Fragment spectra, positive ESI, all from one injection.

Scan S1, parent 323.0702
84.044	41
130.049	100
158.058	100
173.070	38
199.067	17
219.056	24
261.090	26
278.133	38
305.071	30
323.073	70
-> Low-mass fragments fit 84.044 C4H6NO+. Possible markers: 84.044 (glutamate or glutamine fragment). Formula: undetermined. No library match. It comes off at 0.8 min.

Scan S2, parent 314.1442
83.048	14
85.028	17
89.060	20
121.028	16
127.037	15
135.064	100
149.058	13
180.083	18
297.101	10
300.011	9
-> Low-mass fragments fit 89.060 C4H9O2+. Possible markers: 89.060 (polyethylene glycol unit). Formula: undetermined. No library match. It comes off at 0.8 min.

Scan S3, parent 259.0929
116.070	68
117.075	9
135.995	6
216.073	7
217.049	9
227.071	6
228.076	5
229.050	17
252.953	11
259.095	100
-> Ion formula C15H15O4+; adduct and structure open. This scan alone may not settle the call. It comes off at 0.8 min.

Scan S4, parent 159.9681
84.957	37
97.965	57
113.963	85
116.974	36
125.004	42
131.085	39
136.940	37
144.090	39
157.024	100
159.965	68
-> Reads as inorganic or metal-containing ion. This scan alone may not settle the call. Confidence 0.78. It comes off at 0.9 min.

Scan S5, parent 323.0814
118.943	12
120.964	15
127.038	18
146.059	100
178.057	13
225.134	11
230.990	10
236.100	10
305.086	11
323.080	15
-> Formula: undetermined. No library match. It comes off at 0.9 min.

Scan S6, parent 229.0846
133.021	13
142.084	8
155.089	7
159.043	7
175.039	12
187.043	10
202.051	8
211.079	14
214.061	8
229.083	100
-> Tentative composition C14H13O3+. It comes off at 0.9 min.

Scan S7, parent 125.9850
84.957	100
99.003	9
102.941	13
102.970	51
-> Reads as calcium adduct ion (CaC3H4NO2+). This scan alone may not settle the call. Confidence 0.86. It comes off at 0.9 min.

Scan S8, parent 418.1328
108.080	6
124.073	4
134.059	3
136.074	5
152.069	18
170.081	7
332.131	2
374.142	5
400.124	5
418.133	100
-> Likely Cc1ncc(COC2OC(COC(=O)CC(=O)O)C(O)C(O)C2O)c(CO)c1O or a close isomer (C17H23NO11, [M+H]+). Confidence 0.72. It comes off at 0.9 min.
Assigned peaks: 108.080 C7H10N+; 134.059 C8H8NO+; 136.074 C8H10NO+; 152.069 C8H10NO2+; 170.081 C8H12NO3+; 332.131 C14H22NO8+ loss of C3H2O3; 374.142 C16H24NO9+ loss of CO2; 400.124 C17H22NO10+ loss of H2O; 418.133 precursor
Possible structures for C17H23NO11 [M+H]+ (probability): Cc1ncc(COC2OC(COC(=O)CC(=O)O)C(O)C(O)C2O)c(CO)c1O (72%); none of these (28%)

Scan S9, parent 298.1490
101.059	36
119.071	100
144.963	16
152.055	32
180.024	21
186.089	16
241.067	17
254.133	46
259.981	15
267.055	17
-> Formula candidates: C11H24NO8+, score 0.11. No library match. It comes off at 1.0 min.

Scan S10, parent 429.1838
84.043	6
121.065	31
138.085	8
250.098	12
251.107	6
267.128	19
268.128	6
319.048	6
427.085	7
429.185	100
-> Ion formula C19H29N2O9+; adduct and structure open. This scan alone may not settle the call. It comes off at 1.0 min.

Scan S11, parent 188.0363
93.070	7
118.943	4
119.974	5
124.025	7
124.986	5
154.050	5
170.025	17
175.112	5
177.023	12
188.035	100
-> Ion C7H10NO3S+, likely [M+H]+ of C7H9NO3S; structure open. It comes off at 1.0 min.

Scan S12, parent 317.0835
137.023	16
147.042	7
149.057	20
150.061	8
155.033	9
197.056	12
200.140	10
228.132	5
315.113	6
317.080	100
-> Precursor loses C6H10O5 to 155.033, C6H12O6 to 137.023. Formula: undetermined. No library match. It comes off at 1.0 min.

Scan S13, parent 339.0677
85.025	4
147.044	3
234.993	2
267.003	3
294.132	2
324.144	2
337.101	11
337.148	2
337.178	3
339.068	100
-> Ion formula C13H16NaO9+; adduct and structure open. Another ion of the same compound would help confirm this. It comes off at 1.1 min.

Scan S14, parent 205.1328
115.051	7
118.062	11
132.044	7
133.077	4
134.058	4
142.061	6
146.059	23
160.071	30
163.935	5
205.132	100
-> Tentative composition C12H17N2O+. It comes off at 1.1 min.

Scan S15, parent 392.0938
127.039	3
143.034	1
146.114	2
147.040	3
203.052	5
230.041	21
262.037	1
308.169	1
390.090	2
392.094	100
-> Ion C16H19NNaO9+, likely [M+Na]+ of C16H19NO9; structure open. This scan alone may not settle the call. Confidence 0.91. It comes off at 1.1 min.
Assigned peaks: 127.039 C6H7O3+; 147.040 C7H8NaO2+; 230.041 C10H9NNaO4+ loss of C6H10O5; 392.094 precursor
Possible structures for C16H19NO9 [M+Na]+ (probability): O=C(O)CC1(OC2OC(CO)C(O)C(O)C2O)C(=O)Nc2ccccc21 (15%); none of these (85%)

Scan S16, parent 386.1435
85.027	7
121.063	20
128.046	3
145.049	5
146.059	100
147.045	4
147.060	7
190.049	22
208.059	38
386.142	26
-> Ion C17H24NO9+, likely [M+H]+ of C17H23NO9; structure open. This scan alone may not settle the call. Confidence 0.84. It comes off at 1.1 min.
Assigned peaks: 85.027 C4H5O2+; 121.063 C8H9O+; 145.049 C6H9O4+; 146.059 C9H8NO+; 190.049 C10H8NO3+ loss of C7H16O6; 208.059 C10H10NO4+ loss of C7H14O5; 386.142 precursor
Possible structures for C17H23NO9 [M+H]+ (probability): NCCc1ccc(OC2OC(COC(=O)CC(=O)O)C(O)C(O)C2O)cc1 (in silico) (17%); none of these (83%)

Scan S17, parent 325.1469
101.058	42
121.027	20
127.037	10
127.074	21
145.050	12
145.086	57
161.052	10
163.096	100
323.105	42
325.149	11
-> Tentative composition C13H25O9+. Confidence 0.61. It comes off at 1.2 min.
Assigned peaks: 101.058 C5H9O2+; 121.027 C7H5O2+; 127.074 C7H11O2+ loss of C6H14O7; 145.050 C6H9O4+ loss of C7H16O5; 145.086 C7H13O3+ loss of C6H12O6; 163.096 C7H15O4+ loss of C6H10O5; 325.149 precursor
Possible structures for C13H24O9 [M+H]+ (probability): COC(=O)CC(CC(C)O)OC1OC(CO)C(O)C(O)C1O (5%); COC(CC=O)C(OC1OC(CO)C(O)C(O)C1O)C(C)O (5%); CC1OC(CO)C(OC2OC(CO)C(O)C(O)C2O)CC1O (4%); none of these (86%)

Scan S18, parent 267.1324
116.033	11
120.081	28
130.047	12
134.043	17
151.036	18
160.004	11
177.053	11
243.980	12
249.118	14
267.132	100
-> Tentative composition C13H19N2O4+. This scan alone may not settle the call. It comes off at 1.2 min.

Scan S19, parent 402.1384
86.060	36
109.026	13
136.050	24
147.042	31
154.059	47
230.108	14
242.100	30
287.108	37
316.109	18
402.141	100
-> Low-mass fragments fit 86.060 C4H8NO+. Formula: undetermined. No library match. It comes off at 1.2 min.

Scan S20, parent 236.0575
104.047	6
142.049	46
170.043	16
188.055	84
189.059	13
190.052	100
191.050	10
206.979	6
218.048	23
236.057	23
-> Ion C8H14NO5S+, likely [M+H]+ of C8H13NO5S; structure open. Confidence 0.84. It comes off at 1.3 min.
Assigned peaks: 142.049 C6H8NO3+ loss of C2H6O2S; 170.043 C7H8NO4+ loss of CH6OS; 188.055 C7H10NO5+ loss of CH4S; 190.052 C7H12NO3S+ loss of CH2O2; 218.048 C8H12NO4S+ loss of H2O; 236.057 precursor

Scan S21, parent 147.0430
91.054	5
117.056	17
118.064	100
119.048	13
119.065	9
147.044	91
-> Tentative composition C9H7O2+. It comes off at 1.3 min.

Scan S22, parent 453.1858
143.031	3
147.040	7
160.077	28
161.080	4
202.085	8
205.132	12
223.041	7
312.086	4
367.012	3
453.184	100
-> Ion formula C21H29N2O9+; adduct and structure open. This scan alone may not settle the call. It comes off at 1.3 min.

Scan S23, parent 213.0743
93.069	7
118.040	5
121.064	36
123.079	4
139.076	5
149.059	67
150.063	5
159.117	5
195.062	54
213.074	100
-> Ion C10H13O5+, likely [M+H]+ of C10H12O5; structure open. Confidence 0.82. It comes off at 1.3 min.
Assigned peaks: 93.069 C7H9+ loss of C3H4O5; 121.064 C8H9O+ loss of C2H4O4; 123.079 C8H11O+ loss of C2H2O4; 149.059 C9H9O2+ loss of CH2O2 + H2O; 213.074 precursor

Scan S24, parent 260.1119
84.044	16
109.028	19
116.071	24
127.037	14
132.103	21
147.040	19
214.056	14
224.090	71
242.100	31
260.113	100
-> Tentative composition C11H18NO6+. Confidence 0.50. It comes off at 1.4 min.
Assigned peaks: 84.044 C4H6NO+ loss of C7H12O5; 109.028 C6H5O2+ loss of C5H13NO4; 116.071 C5H10NO2+ loss of C6H8O4; 127.037 C6H7O3+ loss of C5H11NO3; 224.090 C11H14NO4+ loss of 2 H2O; 242.100 C11H16NO5+ loss of H2O; 260.113 precursor

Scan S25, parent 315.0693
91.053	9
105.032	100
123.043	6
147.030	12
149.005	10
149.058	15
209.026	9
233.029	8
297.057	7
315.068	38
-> Tentatively 2-benzoyloxy-3,4,5-trihydroxyhexanedioic acid, O=C(OC(C(=O)O)C(O)C(O)C(O)C(=O)O)c1ccccc1 (C13H14O9, [M+H]+). This scan alone may not settle the call. Confidence 0.59. It comes off at 1.4 min.
Assigned peaks: 91.053 C7H7+; 105.032 C7H5O+; 123.043 C7H7O2+ loss of C6H8O7; 149.058 C9H9O2+ loss of C4H6O7; 209.026 C6H9O8+ loss of C7H6O; 233.029 C8H9O8+ loss of C5H6O; 297.057 C13H13O8+ loss of H2O; 315.068 precursor
Possible structures for C13H14O9 [M+H]+ (probability): 2-benzoyloxy-3,4,5-trihydroxyhexanedioic acid, O=C(OC(C(=O)O)C(O)C(O)C(O)C(=O)O)c1ccccc1 (59%); none of these (41%)

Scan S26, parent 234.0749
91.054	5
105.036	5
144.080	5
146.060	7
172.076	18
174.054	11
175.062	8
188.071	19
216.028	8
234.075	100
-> Ion formula C12H12NO4+; adduct and structure open. It comes off at 1.4 min.

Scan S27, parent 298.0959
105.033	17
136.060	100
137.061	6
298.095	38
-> Likely 5'-methylthioadenosine, CSCC1OC(n2cnc3c(N)ncnc32)C(O)C1O (C11H15N5O3S, [M+H]+). Confidence 0.78. It comes off at 1.4 min.
Assigned peaks: 105.033 C7H5O+ loss of C4H11N5O2S; 136.060 C5H6N5+ protonated adenine; 298.095 precursor
Possible structures for C11H15N5O3S [M+H]+ (probability): 5'-methylthioadenosine, CSCC1OC(n2cnc3c(N)ncnc32)C(O)C1O (78%); none of these (22%)

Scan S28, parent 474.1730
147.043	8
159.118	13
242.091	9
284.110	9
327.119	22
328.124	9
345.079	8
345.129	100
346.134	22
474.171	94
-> Tentatively Folinic acid, Nc1nc(=O)c2c([nH]1)NCC(CNc1ccc(C(=O)NC(CCC(=O)O)C(=O)O)cc1)N2C=O (C20H23N7O7, [M+H]+). This scan alone may not settle the call. Confidence 0.64. It comes off at 1.4 min.
Assigned peaks: 147.043 C9H7O2+; 242.091 C13H12N3O2+; 345.079 C15H13N4O6+ loss of C5H11N3O; 345.129 C15H17N6O4+ loss of C5H7NO3; 474.171 precursor
Possible structures for C20H23N7O7 [M+H]+ (probability): Folinic acid, Nc1nc(=O)c2c([nH]1)NCC(CNc1ccc(C(=O)NC(CCC(=O)O)C(=O)O)cc1)N2C=O (64%); CN1C(=O)c2nc(N)nc(=O)n2CC1CNc1ccc(C(=O)NC(CCC(=O)O)C(=O)O)cc1 (4%); 10-Formyltetrahydrofolate, Nc1nc2c(c(=O)[nH]1)NC(CN(C=O)c1ccc(C(=O)NC(CCC(=O)O)C(=O)O)cc1)CN2 (3%); none of these (29%)

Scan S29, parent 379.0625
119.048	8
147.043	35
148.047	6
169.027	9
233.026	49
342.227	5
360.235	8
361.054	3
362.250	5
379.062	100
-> Tentative composition C15H16NaO10+. This scan alone may not settle the call. Confidence 0.79. It comes off at 1.4 min.
Assigned peaks: 119.048 C8H7O+; 147.043 C9H7O2+; 379.062 precursor
Possible structures for C15H16O10 [M+Na]+ (probability): Coumaroyl + C6H9O8, O=C(C=Cc1ccc(O)cc1)OC(C(=O)O)C(O)C(O)C(O)C(=O)O (14%); none of these (86%)

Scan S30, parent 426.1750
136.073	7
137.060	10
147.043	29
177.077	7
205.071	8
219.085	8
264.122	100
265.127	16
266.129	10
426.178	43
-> Ion C20H28NO9+, likely [M+H]+ of C20H27NO9; structure open. Confidence 0.80. It comes off at 1.4 min.
Assigned peaks: 137.060 C8H9O2+; 147.043 C9H7O2+; 205.071 C8H13O6+; 219.085 C9H15O6+; 264.122 C14H18NO4+ loss of C6H10O5; 426.178 precursor

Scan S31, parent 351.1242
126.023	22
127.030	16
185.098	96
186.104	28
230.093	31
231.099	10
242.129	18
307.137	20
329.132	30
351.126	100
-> Tentative composition C14H23O10+. This scan alone may not settle the call. It comes off at 1.4 min.

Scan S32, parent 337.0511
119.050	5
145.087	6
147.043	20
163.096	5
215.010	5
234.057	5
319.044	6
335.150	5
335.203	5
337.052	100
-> Formula candidates: C9H14N4O8P+, score 0.08. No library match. It comes off at 1.4 min.

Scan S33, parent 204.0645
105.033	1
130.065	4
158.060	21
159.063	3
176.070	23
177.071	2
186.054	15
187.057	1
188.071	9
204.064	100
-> Ion formula C11H10NO3+; adduct and structure open. This scan alone may not settle the call. Confidence 0.93. It comes off at 1.4 min.
Assigned peaks: 105.033 C7H5O+ loss of C4H5NO2; 130.065 C9H8N+ loss of C2H2O3; 158.060 C10H8NO+ loss of CH2O2; 176.070 C10H10NO2+ loss of CO; 186.054 C11H8NO2+ loss of H2O; 204.064 precursor

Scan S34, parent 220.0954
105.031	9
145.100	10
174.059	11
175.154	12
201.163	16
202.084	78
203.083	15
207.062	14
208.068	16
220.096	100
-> Ion formula C12H14NO3+; adduct and structure open. It comes off at 1.4 min.

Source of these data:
Species: Citrus sinensis
MS platform: maXis 4G
Preparation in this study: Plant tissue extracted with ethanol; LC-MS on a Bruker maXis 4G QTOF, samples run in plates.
Material: Leaf
Hlb disease rating: 5
Strain: Valencia
Genotype: rootstock: Swingle
Project: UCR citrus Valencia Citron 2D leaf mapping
